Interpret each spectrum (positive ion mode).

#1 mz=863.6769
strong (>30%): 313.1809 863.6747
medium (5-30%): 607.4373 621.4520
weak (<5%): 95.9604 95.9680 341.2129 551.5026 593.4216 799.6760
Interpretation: Ion C46H96NaO12+, likely [2M+Na]+ of C23H48O6; structure open. Another ion of the same compound would help confirm this. Retention 12.4 min.
Peaks:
  863.6747 = C46H96NaO12+ precursor
  551.5026 = C33H68NaO4+
  313.1809 = C20H25O3+

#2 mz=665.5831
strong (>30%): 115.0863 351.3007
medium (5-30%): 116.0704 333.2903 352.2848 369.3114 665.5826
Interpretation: Tentatively CCCCCCCCCC=CCCCCCCCC(=O)OC(CCCCCCCC)CCCCCCC(=O)NC(CCCN)C(=O)O or a related isomer (C40H76N2O5, [M+H]+). Retention 12.4 min.
Peaks:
  665.5826 = C40H77N2O5+ precursor
  369.3114 = C21H41N2O3+
  352.2848 = C21H38NO3+
  351.3007 = C21H39N2O2+
  333.2903 = C21H37N2O+
  116.0704 = C5H10NO2+
  115.0863 = C5H11N2O+
Ranked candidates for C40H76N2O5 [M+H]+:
  28% CCCCCCCCCCCCCC(CC(=O)NC(CCCN)C(=O)O)OC(=O)CCCCCCCCCC1CC1CCCCCC
  15% CCCCCCCCCC=CCCCCCCCC(=O)OC(CCCCCCCC)CCCCCCC(=O)NC(CCCN)C(=O)O
  57% something else

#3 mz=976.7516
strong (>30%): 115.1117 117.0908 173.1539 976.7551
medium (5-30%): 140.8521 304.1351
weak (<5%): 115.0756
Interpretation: By mass alone: 173.1539 C10H21O2+, 117.0908 C6H13O2+, 115.1117 C7H15O+. No confident formula. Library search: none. Retention 12.4 min.

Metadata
Species: Burkholderia
Instrument: Orbitrap ID-X
Preparation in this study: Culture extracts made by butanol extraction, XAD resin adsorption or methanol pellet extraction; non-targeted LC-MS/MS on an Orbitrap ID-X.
This injection: extract: methanol pellet extraction; medium: M20; method: Orbitrap ID-X LC-MS/MS
Data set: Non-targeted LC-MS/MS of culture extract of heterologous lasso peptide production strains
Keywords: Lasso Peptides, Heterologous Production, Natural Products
